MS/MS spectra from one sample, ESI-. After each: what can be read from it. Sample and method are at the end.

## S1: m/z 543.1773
543.1782 100 precursor
484.1647 25 C28H24N2O6-•
467.1609 13 C28H23N2O5- loss of C2H4O3
466.1536 22 C28H22N2O5-•
423.1721 30 C27H23N2O3-
202.0788 15
Interpretation: Likely formula C30H28N2O8 ([M-H]-, ion C30H27N2O8-). (p = 0.72).
Possible structures for C30H28N2O8 [M-H]- (probability): COc1ccc(C(=O)O)c(Nc2ccc(-c3ccc(Nc4cc(OC)ccc4C(=O)O)c(OC)c3)cc2OC)c1 (13%); something else (87%)

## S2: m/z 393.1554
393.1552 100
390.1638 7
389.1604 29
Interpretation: Composition C20H25O8-; not identified further. This scan alone may not settle the call.

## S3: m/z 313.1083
313.1089 100 precursor
269.1187 51 C17H17O3- loss of CO2
175.0402 63 C10H7O3-
Interpretation: Likely formula C18H18O5 ([M-H]-, ion C18H17O5-). (p = 0.91).

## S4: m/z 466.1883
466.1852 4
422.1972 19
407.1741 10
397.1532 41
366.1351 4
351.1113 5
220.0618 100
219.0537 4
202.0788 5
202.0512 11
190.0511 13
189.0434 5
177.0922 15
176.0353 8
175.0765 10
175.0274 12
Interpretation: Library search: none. Candidate ion formulas, none certain: C26H28NO7- (score 0.27, explains 95%).

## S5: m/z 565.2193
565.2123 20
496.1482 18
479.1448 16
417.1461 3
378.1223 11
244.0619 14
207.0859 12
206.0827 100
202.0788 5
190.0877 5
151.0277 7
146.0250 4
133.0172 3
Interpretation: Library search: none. Candidate ion formulas, none certain: C30H33N2O9- (score 0.67, explains 92%). If right, neutral C30H34N2O9, [M-H]-. Assuming C30H33N2O9-: assigned ions: 479.1448 C25H23N2O8-, 244.0619 C13H10NO4-, 206.0827 C11H12NO3-, 190.0877 C11H12NO2-.

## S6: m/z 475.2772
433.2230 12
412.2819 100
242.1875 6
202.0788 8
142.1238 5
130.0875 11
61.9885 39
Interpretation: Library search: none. Candidate ion formulas, none certain: C21H39N4O8- (score 0.32, explains 89%). Small ions: 130.0875 C6H12NO2-.

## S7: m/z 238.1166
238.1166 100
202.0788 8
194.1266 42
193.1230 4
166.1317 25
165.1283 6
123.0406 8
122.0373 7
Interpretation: Composition C13H17O4-; not identified further. What was isolated is the M+1 isotope of that ion.

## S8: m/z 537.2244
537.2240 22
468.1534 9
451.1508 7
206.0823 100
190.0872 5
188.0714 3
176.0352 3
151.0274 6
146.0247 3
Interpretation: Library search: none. Candidate ion formulas, none certain: C29H33N2O8- (score 0.80, explains 97%). If right, neutral C29H34N2O8, [M-H]-. Assuming C29H33N2O8-: peaks explained: 451.1508 C24H23N2O7-, 206.0823 C11H12NO3-, 190.0872 C11H12NO2-.

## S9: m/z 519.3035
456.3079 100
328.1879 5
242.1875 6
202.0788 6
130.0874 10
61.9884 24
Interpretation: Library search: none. Candidate ion formulas, none certain: C23H43N4O9- (score 0.12, explains 100%). Small ions: 130.0874 C6H12NO2-.

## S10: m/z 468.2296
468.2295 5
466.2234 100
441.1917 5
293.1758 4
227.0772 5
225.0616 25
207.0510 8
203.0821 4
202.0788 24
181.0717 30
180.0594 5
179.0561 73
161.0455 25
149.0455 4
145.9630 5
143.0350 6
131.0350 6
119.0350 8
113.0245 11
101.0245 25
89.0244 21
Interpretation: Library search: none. No confident formula. Small ions: 161.0455 C6H9O5-, 143.0350 C6H7O4-, 131.0350 C5H7O4-, 119.0350 C4H7O4-, 113.0245 C5H5O3-, 101.0245 C4H5O3-, 89.0244 C3H5O3-. Possible markers: 161.0455 (hexose fragment), 89.0244 (lactate).

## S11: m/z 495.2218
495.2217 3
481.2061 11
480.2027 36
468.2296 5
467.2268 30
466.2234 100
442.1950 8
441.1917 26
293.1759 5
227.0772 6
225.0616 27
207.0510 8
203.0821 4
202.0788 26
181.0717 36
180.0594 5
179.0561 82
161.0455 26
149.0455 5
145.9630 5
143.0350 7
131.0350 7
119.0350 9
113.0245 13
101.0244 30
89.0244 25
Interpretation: Likely formula C28H33NO7 ([M-H]-, ion C28H32NO7-). What was isolated is the M+1 isotope of that ion. (p = 0.88).

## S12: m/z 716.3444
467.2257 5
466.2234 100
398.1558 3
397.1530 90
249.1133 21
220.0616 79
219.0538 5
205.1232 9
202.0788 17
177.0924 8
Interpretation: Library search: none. Candidate ion formulas, none certain: C41H50NO10- (score 0.78, explains 92%). If right, neutral C41H51NO10, [M-H]-. Assuming C41H50NO10-: assigned ions: 466.2234 C27H32NO6-, 249.1133 C14H17O4-, 220.0616 C11H10NO4-, 205.1232 C13H17O2-, 177.0924 C11H13O2-.

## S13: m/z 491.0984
491.0978 100 precursor
313.0715 10 C17H13O6-
312.0636 5 C17H12O6-•
311.0553 2 C17H11O6-
202.0788 3
Interpretation: Likely formula C26H20O10 ([M-H]-, ion C26H19O10-). (p = 0.79).
Possible structures for C26H20O10 [M-H]- (probability): Globoidnan A, O=C(OC(Cc1ccc(O)c(O)c1)C(=O)O)c1cc(-c2ccc(O)c(O)c2)c2cc(O)c(O)cc2c1 (8%); Salvianolic acid C, O=C(C=Cc1ccc(O)c2oc(-c3ccc(O)c(O)c3)cc12)OC(Cc1ccc(O)c(O)c1)C(=O)O (3%); something else (89%)

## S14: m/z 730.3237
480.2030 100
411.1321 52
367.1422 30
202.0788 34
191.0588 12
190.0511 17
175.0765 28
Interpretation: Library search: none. Candidate ion formulas, none certain: C41H48NO11- (score 0.62, explains 100%). If right, neutral C41H49NO11, [M-H]-. Assuming C41H48NO11-: fragments: 480.2030 C27H30NO7-, 190.0511 C10H8NO3-, 175.0765 C11H11O2-.

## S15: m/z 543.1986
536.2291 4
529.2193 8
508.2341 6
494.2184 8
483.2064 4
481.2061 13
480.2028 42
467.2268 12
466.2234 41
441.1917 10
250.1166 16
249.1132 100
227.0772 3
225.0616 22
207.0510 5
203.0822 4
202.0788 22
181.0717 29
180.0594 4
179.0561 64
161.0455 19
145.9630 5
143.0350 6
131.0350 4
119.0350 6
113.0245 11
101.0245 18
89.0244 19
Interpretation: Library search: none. Candidate ion formulas, none certain: C27H31N2O10- (score 0.50, explains 76%). Small ions: 161.0455 C6H9O5-, 143.0350 C6H7O4-, 119.0350 C4H7O4-, 113.0245 C5H5O3-, 101.0245 C4H5O3-, 89.0244 C3H5O3-. Possible markers: 161.0455 (hexose fragment), 89.0244 (lactate).
